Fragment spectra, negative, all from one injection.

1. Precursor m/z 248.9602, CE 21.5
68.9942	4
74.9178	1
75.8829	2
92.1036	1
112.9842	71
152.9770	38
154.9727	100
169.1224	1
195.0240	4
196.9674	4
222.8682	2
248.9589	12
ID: Likely inorganic or metal-containing ion. (p = 0.80). Observed at 24.1 min.

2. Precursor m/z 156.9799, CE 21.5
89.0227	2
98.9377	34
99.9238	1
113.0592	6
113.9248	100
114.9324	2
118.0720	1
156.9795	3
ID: Likely inorganic or metal-containing ion. (p = 0.80). Observed at 24.1 min.

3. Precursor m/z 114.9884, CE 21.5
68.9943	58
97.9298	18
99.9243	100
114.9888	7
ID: Likely inorganic or metal-containing ion. A better scan would help confirm this. (p = 0.78) The spectrum may be mixed. Observed at 24.1 min.

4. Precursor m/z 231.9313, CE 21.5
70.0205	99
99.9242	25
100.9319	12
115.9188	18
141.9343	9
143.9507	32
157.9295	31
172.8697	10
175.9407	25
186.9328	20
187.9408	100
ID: Likely inorganic or metal-containing ion. (p = 0.80). Observed at 24.1 min.

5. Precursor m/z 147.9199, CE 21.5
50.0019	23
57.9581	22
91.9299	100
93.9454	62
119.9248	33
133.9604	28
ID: Likely inorganic or metal-containing ion. A better scan would help confirm this. (p = 0.78). Observed at 24.1 min.

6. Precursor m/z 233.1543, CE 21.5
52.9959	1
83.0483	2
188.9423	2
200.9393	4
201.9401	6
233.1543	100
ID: Likely inorganic or metal-containing ion. A better scan would help confirm this. (p = 0.78). Observed at 24.1 min.

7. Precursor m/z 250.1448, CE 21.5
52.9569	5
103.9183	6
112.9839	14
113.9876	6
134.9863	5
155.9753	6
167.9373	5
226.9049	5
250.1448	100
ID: Likely inorganic or metal-containing ion. A better scan would help confirm this. (p = 0.78). Observed at 24.1 min.

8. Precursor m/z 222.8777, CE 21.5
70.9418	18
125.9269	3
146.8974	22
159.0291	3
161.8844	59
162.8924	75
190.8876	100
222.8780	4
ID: Likely inorganic or metal-containing ion. (p = 0.80). Observed at 24.1 min.

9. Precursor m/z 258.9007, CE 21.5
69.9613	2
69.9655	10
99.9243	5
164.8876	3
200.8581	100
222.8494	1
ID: Likely inorganic or metal-containing ion. A better scan would help confirm this. (p = 0.78). Observed at 24.1 min.

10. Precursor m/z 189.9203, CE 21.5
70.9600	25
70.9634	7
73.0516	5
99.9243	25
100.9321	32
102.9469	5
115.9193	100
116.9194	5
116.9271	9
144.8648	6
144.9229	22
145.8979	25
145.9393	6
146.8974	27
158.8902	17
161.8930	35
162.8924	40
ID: Likely inorganic or metal-containing ion. (p = 0.80). Observed at 24.1 min.

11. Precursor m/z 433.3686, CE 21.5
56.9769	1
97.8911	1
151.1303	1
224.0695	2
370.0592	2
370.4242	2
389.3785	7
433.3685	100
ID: Best ion formula, uncertain: C28H49O3-. Observed at 24.1 min.

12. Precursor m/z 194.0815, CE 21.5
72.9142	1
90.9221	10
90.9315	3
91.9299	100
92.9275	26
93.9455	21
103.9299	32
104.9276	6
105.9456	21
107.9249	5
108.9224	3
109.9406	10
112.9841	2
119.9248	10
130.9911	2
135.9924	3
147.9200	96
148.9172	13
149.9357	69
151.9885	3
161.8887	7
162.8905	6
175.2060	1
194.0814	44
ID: Likely inorganic or metal-containing ion. (p = 0.80) The spectrum may be mixed. Observed at 24.1 min.

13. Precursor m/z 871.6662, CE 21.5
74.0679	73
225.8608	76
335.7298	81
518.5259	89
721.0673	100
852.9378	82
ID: Best ion formula, uncertain: C53H91O9-. A better scan would help confirm this. Much of the strong signal is not assigned to this ion. Observed at 24.1 min.

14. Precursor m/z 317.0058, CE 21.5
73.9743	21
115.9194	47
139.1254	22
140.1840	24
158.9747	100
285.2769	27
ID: Likely inorganic or metal-containing ion. A better scan would help confirm this. (p = 0.78). Observed at 24.1 min.

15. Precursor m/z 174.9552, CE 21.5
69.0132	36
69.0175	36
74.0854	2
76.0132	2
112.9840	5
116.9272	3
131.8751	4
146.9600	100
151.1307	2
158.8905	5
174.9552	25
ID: Likely inorganic or metal-containing ion. A better scan would help confirm this. (p = 0.78). Observed at 24.1 min.

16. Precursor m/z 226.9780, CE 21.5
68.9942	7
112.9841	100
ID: Likely inorganic or metal-containing ion. A better scan would help confirm this. (p = 0.78). Observed at 24.1 min.

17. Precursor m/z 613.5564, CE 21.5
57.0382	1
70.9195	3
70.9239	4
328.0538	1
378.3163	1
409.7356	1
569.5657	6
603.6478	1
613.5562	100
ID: Likely inorganic or metal-containing ion. (p = 0.65). Observed at 24.1 min.

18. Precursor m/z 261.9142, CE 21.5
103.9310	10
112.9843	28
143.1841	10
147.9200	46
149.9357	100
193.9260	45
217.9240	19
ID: Likely inorganic or metal-containing ion. (p = 0.80). Observed at 24.1 min.

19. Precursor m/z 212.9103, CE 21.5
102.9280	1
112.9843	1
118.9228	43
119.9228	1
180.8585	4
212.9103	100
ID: Likely inorganic or metal-containing ion. (p = 0.80). Observed at 24.1 min.

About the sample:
Organism or sample type: Solanum lycopersicum
MS platform: Thermo Q Exactive Plus Orbitrap
Sample: strain: Moneymaker; material: roots; extract: isopropanol/chloroform/methanol lipid extraction; treatment: hypoxia (48 h waterlogging); method: C30 reversed phase, negative mode; chromatography: Reversed phase; Thermo Accucore C30 (150 x 2.1mm,2.6um)
Dataset: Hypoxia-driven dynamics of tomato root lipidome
